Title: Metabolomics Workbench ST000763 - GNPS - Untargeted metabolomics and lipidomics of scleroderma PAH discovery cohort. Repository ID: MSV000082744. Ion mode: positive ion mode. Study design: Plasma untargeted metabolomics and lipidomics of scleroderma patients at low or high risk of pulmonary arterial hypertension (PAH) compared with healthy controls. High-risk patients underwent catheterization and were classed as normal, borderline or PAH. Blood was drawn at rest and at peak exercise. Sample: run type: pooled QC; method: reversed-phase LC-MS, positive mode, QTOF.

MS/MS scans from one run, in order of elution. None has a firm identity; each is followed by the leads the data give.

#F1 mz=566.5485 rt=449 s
224.236/3.81
236.238/39.50 (C16H30N+)
254.246/6.11
264.268/10.66 (C18H34N+)
283.284/3.18
530.527/12.37
546.802/2.89
548.541/100.00 (C36H70NO2+ loss of H2O)
549.525/2.60
566.556/50.05 (C36H72NO3+ precursor)
What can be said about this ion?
Tentatively the lipid Cer 36:1;O2 (C36H71NO3, [M+H]+). Confidence 0.62.

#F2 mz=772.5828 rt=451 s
184.074/100.00 (C5H15NO4P+)
631.564/78.46
Which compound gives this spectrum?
Ion formula probably C43H83NO8P+. Likely class: Glycerophospholipids. This scan alone may not settle the call. Confidence 0.81.

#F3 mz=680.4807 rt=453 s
439.202/4.88 (C26H32O4P+)
495.267/18.33 (C30H40O4P+ loss of C12H27N)
551.329/24.61 (C34H48O4P+ loss of C8H19N)
607.392/37.18 (C38H56O4P+ loss of C4H11N)
663.453/100.00 (C42H64O4P+ loss of NH3)
680.481/14.82 (C42H67NO4P+ precursor)
Which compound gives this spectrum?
Likely Tris(2,4-di-tert-butylphenyl)phosphate, CC(C)(C)c1ccc(OP(=O)(Oc2ccc(C(C)(C)C)cc2C(C)(C)C)Oc2ccc(C(C)(C)C)cc2C(C)(C)C)c(C(C)(C)C)c1 (C42H63O4P, [M+NH4]+). Likely class: Organic phosphoric acids and derivatives. Confidence 0.73.
Structure candidates for C42H63O4P [M+NH4]+, most likely first: Tris(2,4-di-tert-butylphenyl)phosphate, CC(C)(C)c1ccc(OP(=O)(Oc2ccc(C(C)(C)C)cc2C(C)(C)C)Oc2ccc(C(C)(C)C)cc2C(C)(C)C)c(C(C)(C)C)c1 0.73; tris(3,5-ditert-butylphenyl) phosphate, CC(C)(C)c1cc(OP(=O)(Oc2cc(C(C)(C)C)cc(C(C)(C)C)c2)Oc2cc(C(C)(C)C)cc(C(C)(C)C)c2)cc(C(C)(C)C)c1 0.04; other 0.23

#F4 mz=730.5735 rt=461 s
294.319/1.32
307.302/1.81 (C21H39O+)
339.289/37.65 (C21H39O3+)
392.292/18.25 (C20H43NO4P+)
462.297/2.28 (C23H45NO6P+)
589.556/10.35 (C39H73O3+ loss of C2H8NO4P)
712.566/0.92
730.573/100.00 (C41H81NO7P+ precursor)
What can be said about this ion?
Tentatively the lipid PE O-36:2 (C41H80NO7P, [M+H]+). Confidence 0.55.

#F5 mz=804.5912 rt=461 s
184.073/4.55 (C5H15NO4P+)
185.076/0.54
385.273/9.47
413.266/14.16 (C19H42O7P+)
414.269/14.34
420.323/5.16 (C22H47NO4P+)
621.485/1.61 (C34H70O7P+ loss of C13H13N)
641.632/0.52
642.625/1.43
663.575/2.84 (C45H75O3+ loss of C2H8NO4P)
745.481/1.48
786.666/0.56
804.596/100.00 (C47H83NO7P+ precursor)
What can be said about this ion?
Ion formula C47H83NO7P+; adduct and structure open. Likely class: Glycerophospholipids. This scan alone may not settle the call. Confidence 0.92.

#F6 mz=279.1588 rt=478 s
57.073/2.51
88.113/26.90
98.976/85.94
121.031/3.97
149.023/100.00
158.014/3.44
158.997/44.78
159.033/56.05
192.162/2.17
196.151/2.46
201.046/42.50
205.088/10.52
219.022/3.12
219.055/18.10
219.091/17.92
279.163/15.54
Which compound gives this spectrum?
Probably not a sample metabolite as such: calcium adduct ion, CaC10H27N2O4+. Confidence 0.73.

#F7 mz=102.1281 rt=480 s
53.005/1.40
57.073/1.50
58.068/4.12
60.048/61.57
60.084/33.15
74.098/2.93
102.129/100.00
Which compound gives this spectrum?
Ion formula probably C6H16N+.

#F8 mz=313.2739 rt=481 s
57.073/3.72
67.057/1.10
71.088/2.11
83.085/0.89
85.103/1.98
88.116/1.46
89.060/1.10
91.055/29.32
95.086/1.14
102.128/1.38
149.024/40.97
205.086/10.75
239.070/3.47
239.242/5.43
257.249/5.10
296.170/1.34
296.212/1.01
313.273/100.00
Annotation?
Ion formula C19H37O3+; adduct and structure open.

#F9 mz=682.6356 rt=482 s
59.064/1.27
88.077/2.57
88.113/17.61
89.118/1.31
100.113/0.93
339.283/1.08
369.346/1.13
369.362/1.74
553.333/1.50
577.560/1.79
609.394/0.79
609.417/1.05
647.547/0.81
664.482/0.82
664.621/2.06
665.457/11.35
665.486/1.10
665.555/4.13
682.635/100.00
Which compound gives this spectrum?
Ion formula probably C42H84NO5+.

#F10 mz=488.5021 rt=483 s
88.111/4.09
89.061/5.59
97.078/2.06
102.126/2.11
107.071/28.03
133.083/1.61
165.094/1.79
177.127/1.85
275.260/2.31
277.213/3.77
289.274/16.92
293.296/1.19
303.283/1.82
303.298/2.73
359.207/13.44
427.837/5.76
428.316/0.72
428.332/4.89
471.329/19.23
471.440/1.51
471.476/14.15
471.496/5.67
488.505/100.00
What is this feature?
Ion formula probably C30H66NO3+. This scan alone may not settle the call.

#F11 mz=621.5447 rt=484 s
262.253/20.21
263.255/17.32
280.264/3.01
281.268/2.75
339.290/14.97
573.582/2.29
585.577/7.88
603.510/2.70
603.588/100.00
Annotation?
Ion formula probably C39H73O5+. Much of the strong signal is not assigned to this ion.

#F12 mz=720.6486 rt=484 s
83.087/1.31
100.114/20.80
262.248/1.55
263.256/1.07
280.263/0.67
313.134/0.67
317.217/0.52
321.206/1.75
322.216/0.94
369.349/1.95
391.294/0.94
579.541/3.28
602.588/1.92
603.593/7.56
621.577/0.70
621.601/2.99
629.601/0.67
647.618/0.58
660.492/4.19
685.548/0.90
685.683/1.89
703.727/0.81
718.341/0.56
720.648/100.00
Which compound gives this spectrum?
Ion formula probably C45H86NO5+. This scan alone may not settle the call.

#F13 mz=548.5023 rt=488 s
107.050/16.99 (C7H7O+)
149.060/42.11 (C9H9O2+)
163.112/6.02 (C11H15O+)
167.070/23.61 (C9H11O3+)
205.124/3.83
219.174/3.07
419.354/85.74 (C27H47O3+ loss of C8H19N)
475.417/100.00 (C31H55O3+ loss of C4H11N)
531.483/15.66
548.507/75.78 (C35H66NO3+ precursor)
Annotation?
[M+NH4]+ of C35H62O3; probably Irganox 1076, CCCCCCCCCCCCCCCCCCOC(=O)CCc1cc(C(C)(C)C)c(O)c(C(C)(C)C)c1 or a near isomer. Likely class: Fatty Acyls. Confidence 0.87.
Structure candidates for C35H62O3 [M+NH4]+, most likely first: Irganox 1076, CCCCCCCCCCCCCCCCCCOC(=O)CCc1cc(C(C)(C)C)c(O)c(C(C)(C)C)c1 0.39; octadecyl 3-(2,3-ditert-butyl-4-hydroxyphenyl)propanoate, CCCCCCCCCCCCCCCCCCOC(=O)CCc1ccc(O)c(C(C)(C)C)c1C(C)(C)C 0.03; other 0.58

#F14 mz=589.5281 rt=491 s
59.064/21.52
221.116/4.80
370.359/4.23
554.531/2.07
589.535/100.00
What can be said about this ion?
Ion formula probably C37H69N2O3+. Another ion of the same compound would help confirm this.

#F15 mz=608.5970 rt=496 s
224.235/2.98
236.237/32.62 (C16H30N+)
250.254/3.72
254.248/4.67 (C16H32NO+)
560.571/2.09
572.575/8.39 (C39H74NO+ loss of 2 H2O)
590.585/100.00 (C39H76NO2+ loss of H2O)
608.597/30.10 (C39H78NO3+ precursor)
Annotation?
Tentatively the lipid Cer 39:1;O2 (C39H77NO3, [M+H]+). Confidence 0.62.

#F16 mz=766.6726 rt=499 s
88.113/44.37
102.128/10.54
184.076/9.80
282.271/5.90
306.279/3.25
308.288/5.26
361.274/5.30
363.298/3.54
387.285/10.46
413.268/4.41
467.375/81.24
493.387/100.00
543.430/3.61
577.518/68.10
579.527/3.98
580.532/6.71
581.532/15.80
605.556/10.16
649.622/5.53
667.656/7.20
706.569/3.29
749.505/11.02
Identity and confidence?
Fragments with one fitting formula: 102.128 C6H16N+, 88.113 C5H14N+. No confident formula. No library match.
